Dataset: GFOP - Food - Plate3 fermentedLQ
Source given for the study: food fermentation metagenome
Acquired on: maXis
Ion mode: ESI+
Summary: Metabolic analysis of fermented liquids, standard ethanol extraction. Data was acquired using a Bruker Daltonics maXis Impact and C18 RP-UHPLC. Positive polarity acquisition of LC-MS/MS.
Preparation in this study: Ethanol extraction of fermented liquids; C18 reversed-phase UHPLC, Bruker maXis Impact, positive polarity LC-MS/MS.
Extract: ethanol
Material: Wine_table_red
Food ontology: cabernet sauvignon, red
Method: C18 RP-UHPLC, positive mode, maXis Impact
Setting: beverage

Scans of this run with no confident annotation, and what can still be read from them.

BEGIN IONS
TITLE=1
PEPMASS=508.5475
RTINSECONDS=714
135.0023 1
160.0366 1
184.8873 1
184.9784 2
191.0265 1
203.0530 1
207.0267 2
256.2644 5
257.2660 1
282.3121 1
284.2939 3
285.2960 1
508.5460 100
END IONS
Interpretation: Ion formula C34H70NO+; adduct and structure open. This scan alone may not settle the call.

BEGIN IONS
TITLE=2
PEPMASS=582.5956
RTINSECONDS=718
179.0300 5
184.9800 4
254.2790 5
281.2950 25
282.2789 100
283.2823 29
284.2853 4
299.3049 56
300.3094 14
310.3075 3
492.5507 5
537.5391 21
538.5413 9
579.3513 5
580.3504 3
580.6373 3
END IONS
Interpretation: Likely N-[2-(hexadecanoylamino)ethyl]octadecanamide, CCCCCCCCCCCCCCCCCC(=O)NCCNC(=O)CCCCCCCCCCCCCCC or a close isomer (C36H72N2O2, [M+NH4]+). Confidence 0.70.
Chance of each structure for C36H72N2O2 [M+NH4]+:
- N-[2-(hexadecanoylamino)ethyl]octadecanamide, CCCCCCCCCCCCCCCCCC(=O)NCCNC(=O)CCCCCCCCCCCCCCC: 70%
- not listed: 30%
Fragment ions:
- 281.2950 C18H37N2+
- 282.2789 C18H36NO+
- 299.3049 C18H39N2O+
- 492.5507 C34H70N+ (C2H6N2O2 lost)

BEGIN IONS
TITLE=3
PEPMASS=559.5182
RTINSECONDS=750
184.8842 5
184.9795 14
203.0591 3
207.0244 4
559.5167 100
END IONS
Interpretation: Likely inorganic or metal-containing ion. Confidence 0.65.

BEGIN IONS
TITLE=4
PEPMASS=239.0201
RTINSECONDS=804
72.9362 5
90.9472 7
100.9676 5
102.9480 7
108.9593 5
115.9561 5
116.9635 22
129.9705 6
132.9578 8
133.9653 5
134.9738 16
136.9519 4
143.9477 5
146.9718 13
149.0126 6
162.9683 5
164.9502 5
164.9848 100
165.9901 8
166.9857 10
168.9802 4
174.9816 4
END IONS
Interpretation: Likely inorganic or metal-containing ion. Confidence 0.80.

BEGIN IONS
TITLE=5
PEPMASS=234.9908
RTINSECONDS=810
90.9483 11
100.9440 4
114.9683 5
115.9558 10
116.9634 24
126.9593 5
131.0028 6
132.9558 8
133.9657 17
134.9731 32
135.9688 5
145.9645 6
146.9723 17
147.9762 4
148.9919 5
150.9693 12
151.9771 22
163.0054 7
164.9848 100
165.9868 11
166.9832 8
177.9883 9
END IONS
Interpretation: Likely inorganic or metal-containing ion. Confidence 0.80.

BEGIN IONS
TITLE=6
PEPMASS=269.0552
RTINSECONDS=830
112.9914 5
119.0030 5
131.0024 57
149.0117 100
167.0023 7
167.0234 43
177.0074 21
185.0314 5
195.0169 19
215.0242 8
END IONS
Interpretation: Likely metal adduct ion. Confidence 0.70.
